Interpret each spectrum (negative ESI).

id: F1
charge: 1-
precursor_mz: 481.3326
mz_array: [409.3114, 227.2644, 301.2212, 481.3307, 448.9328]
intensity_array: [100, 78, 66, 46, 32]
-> Ion formula probably C31H45O4-. Some main peaks are unassigned, so the spectrum may be mixed. RT 19.5 min. Collision energy 25.

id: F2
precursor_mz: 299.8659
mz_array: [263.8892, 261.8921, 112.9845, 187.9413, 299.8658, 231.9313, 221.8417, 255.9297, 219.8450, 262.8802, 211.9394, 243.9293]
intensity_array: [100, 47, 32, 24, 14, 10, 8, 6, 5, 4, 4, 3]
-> Reads as inorganic or metal-containing ion. (p = 0.80). RT 19.4 min. Collision energy 25.

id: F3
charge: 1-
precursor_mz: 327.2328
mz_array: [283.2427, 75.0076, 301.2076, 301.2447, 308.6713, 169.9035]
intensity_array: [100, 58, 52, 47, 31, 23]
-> Ion formula probably C22H31O2-. A better scan would help confirm this. RT 19.3 min. Collision energy 25.

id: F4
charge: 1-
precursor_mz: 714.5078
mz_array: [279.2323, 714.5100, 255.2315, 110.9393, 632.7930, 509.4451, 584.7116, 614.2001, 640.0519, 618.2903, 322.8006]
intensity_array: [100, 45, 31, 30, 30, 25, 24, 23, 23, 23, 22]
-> Likely the lipid PE 34:2 (C39H74NO8P, [M-H]-). RT 19.6 min. Collision energy 25.

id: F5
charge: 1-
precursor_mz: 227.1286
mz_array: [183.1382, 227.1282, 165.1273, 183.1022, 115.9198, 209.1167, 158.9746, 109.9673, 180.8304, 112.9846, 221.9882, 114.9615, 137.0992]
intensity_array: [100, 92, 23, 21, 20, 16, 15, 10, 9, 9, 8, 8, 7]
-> A weak lead: FA 12:2;O2, C12H20O4, [M-H]-. (p = 0.53) The spectrum may be mixed. RT 19.3 min. Collision energy 25.
Fragment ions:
m/z 183.1022 C10H15O3- loss of C2H4O
m/z 183.1382 C11H19O2- loss of CO2
m/z 227.1282 C12H19O4- precursor

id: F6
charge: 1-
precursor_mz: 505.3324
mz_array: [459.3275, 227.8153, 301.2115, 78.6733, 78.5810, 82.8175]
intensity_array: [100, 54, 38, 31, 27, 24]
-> Ion formula probably C33H45O4-. Some main peaks are unassigned, so the spectrum may be mixed. RT 19.4 min. Collision energy 25.

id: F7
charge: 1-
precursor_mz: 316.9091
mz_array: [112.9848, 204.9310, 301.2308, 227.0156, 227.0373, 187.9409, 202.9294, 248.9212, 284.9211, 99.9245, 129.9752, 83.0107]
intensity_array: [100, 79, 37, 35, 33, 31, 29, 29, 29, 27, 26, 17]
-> Reads as inorganic or metal-containing ion. (p = 0.80). RT 19.4 min. Collision energy 25.

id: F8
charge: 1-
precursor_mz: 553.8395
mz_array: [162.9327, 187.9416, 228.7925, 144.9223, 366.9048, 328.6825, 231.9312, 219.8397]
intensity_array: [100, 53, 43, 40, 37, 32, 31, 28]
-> Reads as inorganic or metal-containing ion. (p = 0.65). RT 19.6 min. Collision energy 25.

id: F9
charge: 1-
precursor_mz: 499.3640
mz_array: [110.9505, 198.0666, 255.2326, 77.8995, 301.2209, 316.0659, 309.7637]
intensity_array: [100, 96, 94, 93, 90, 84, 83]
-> Ion formula C28H51O7-; adduct and structure open. A better scan would help confirm this. Some main peaks are unassigned, so the spectrum may be mixed. RT 19.5 min. Collision energy 25.

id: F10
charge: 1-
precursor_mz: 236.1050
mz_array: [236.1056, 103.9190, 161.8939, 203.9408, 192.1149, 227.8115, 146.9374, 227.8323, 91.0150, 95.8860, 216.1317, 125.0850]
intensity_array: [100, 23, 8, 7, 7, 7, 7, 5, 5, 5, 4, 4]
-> Reads as inorganic or metal-containing ion. A better scan would help confirm this. (p = 0.78) The spectrum may be mixed. RT 19.5 min. Collision energy 25.

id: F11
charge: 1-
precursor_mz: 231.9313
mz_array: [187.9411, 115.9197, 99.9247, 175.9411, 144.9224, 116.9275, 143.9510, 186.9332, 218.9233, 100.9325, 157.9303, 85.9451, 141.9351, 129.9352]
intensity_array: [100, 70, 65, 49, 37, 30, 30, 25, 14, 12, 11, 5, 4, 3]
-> Reads as inorganic or metal-containing ion. (p = 0.80). RT 19.2 min. Collision energy 25.

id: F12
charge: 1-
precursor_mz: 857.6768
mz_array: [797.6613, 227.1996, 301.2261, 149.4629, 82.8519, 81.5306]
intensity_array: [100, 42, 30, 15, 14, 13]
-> Ion formula probably C48H94N2O8P-. RT 19.5 min. Collision energy 25.

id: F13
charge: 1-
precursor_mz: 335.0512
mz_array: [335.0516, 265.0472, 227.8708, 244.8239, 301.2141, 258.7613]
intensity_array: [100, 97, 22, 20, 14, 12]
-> [M-H]- of C15H10F6O2, probably Bisphenol AF, Oc1ccc(C(c2ccc(O)cc2)(C(F)(F)F)C(F)(F)F)cc1. Likely class: Benzene and substituted derivatives. (p = 0.71). RT 19.3 min. Collision energy 25.
Fragment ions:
m/z 265.0472 C14H8F3O2- from *C(c1ccc(O)cc1)(c1ccc(O)cc1)C(F)(F)F
m/z 335.0516 C15H9F6O2- precursor
Candidates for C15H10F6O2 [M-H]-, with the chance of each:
Bisphenol AF, Oc1ccc(C(c2ccc(O)cc2)(C(F)(F)F)C(F)(F)F)cc1 (0.71)
Oc1ccccc1C(c1ccccc1O)(C(F)(F)F)C(F)(F)F (0.05)
not listed (0.24)

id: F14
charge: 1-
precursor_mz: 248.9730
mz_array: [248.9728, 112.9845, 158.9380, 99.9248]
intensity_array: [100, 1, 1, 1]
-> Reads as inorganic or metal-containing ion. A better scan would help confirm this. (p = 0.78). RT 19.3 min. Collision energy 25.

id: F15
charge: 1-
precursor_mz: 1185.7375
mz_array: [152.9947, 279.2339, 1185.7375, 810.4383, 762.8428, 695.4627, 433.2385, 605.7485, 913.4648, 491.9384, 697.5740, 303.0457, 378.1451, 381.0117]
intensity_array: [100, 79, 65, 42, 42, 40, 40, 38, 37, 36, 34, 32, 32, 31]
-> Ion formula probably C63H111O16P2-. A better scan would help confirm this. RT 19.5 min. Collision energy 25.

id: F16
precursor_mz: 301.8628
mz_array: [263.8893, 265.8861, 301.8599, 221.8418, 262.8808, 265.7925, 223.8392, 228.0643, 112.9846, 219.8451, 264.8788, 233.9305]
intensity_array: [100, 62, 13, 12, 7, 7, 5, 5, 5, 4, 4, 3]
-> Reads as inorganic or metal-containing ion. (p = 0.80). RT 19.4 min. Collision energy 25.

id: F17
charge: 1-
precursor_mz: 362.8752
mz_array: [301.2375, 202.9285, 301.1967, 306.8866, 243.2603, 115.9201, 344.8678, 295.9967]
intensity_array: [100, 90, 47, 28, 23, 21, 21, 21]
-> Reads as inorganic or metal-containing ion. (p = 0.80). RT 19.4 min. Collision energy 25.

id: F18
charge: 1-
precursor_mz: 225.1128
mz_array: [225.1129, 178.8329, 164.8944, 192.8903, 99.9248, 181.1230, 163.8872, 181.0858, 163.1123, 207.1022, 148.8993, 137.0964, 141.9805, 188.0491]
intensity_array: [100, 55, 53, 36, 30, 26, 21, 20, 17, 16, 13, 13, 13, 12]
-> Losses from the precursor: CO2 to 181.1230. Formula: undetermined. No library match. The spectrum may be mixed. RT 19.5 min. Collision energy 25.

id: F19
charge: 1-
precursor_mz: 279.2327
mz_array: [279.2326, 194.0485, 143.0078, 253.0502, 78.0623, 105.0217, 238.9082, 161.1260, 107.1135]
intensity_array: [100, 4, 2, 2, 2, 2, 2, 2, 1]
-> Ion formula probably C18H31O2-. A better scan would help confirm this. RT 19.3 min. Collision energy 25.

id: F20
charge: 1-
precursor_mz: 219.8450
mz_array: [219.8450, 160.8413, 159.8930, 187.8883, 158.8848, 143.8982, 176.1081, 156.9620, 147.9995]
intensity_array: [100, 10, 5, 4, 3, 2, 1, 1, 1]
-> Reads as inorganic or metal-containing ion. (p = 0.80). RT 19.3 min. Collision energy 25.

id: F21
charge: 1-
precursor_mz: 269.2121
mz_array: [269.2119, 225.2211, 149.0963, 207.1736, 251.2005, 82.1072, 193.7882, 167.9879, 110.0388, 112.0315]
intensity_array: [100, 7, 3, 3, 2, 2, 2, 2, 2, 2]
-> Ion formula probably C16H29O3-. RT 19.4 min. Collision energy 25.

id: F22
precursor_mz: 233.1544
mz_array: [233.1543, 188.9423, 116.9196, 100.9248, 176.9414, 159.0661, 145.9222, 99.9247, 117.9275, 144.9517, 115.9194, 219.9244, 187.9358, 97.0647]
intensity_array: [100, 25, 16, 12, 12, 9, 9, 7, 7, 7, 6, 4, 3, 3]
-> Reads as inorganic or metal-containing ion. (p = 0.80) The spectrum may be mixed. RT 19.5 min. Collision energy 25.

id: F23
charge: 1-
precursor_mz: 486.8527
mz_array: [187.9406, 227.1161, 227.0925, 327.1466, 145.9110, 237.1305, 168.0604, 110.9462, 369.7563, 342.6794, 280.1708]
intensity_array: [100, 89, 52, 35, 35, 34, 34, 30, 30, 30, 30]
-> Reads as inorganic or metal-containing ion. A better scan would help confirm this. (p = 0.78). RT 19.4 min. Collision energy 25.

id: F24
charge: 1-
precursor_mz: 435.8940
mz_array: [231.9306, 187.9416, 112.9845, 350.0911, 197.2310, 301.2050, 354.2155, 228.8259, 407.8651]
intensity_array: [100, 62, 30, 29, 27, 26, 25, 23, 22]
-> Reads as inorganic or metal-containing ion. (p = 0.65). RT 19.6 min. Collision energy 25.

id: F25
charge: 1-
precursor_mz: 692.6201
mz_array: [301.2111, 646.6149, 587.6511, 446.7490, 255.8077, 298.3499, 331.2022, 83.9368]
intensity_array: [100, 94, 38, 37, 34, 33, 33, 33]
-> Ion formula probably C43H82NO5-. Some main peaks are unassigned, so the spectrum may be mixed. RT 19.5 min. Collision energy 25.

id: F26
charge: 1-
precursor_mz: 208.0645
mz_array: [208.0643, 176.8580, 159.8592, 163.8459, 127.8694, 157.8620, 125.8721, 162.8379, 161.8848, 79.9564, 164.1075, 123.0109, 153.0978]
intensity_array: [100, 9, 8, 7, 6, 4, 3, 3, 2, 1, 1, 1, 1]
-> Reads as inorganic or metal-containing ion. (p = 0.80). RT 19.3 min. Collision energy 25.

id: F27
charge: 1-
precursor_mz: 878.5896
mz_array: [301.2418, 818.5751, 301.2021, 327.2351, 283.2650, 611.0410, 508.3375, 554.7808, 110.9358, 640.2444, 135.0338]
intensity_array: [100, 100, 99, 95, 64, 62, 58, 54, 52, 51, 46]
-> Ion formula C49H85NO10P-; adduct and structure open. A better scan would help confirm this. RT 19.6 min. Collision energy 25.

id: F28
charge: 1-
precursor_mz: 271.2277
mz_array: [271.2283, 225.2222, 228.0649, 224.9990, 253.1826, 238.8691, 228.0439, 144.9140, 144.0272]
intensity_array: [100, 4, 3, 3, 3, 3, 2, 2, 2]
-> Ion formula probably C16H31O3-. RT 19.6 min. Collision energy 25.

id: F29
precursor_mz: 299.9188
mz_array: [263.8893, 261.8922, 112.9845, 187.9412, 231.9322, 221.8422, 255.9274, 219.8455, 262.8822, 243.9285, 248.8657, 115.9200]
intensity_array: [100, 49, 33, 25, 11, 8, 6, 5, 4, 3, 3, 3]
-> Reads as inorganic or metal-containing ion. (p = 0.80) The spectrum may be mixed. RT 19.2 min. Collision energy 25.

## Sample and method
Sample origin: Mus musculus
Instrument: Thermo Q Exactive Plus Orbitrap
Treatment: 24 h fasting, no NAC
Material: liver
Method: negative mode, reversed phase C18
Genotype: wild type
Dataset: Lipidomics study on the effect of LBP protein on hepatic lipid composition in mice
